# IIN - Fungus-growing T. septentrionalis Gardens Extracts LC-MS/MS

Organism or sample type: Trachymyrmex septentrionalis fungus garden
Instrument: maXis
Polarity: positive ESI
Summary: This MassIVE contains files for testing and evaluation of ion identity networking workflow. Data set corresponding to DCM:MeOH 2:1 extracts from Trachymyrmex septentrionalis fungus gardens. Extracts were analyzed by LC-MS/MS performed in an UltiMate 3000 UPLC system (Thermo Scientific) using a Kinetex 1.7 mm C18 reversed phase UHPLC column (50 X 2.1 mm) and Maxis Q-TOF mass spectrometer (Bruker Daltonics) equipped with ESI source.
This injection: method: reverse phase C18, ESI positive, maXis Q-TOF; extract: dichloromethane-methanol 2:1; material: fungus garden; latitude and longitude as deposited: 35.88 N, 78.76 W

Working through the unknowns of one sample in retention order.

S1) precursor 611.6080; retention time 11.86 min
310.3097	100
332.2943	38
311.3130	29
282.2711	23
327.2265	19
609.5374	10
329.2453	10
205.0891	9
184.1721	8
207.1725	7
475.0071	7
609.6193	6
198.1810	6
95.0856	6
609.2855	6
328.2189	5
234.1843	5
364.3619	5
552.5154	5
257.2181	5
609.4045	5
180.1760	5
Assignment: Small ions: 95.0856 C7H11+. Candidate ion formulas, none certain: C38H79N2O3+, score 0.21.

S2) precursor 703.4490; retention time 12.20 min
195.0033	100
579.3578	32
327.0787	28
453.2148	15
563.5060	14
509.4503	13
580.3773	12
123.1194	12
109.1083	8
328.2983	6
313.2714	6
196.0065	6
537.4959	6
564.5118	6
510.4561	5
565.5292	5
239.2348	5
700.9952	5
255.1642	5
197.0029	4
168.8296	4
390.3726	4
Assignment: Tentative composition C35H69NaO10P+.
Peak formulas, by exact mass: m/z 195.0033 C3H9NaO6P+; m/z 239.2348 C16H31O+; m/z 313.2714 C19H37O3+; m/z 579.3578 C27H57NaO9P+

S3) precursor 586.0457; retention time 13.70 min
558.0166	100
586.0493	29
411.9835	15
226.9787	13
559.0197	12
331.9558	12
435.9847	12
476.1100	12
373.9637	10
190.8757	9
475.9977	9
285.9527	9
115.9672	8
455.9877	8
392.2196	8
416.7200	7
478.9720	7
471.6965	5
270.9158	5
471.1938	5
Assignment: Precursor loses C2H4 to 558.0166. Candidate ion formulas, none certain: C15H23N3NaO16P2+, score 0.16.
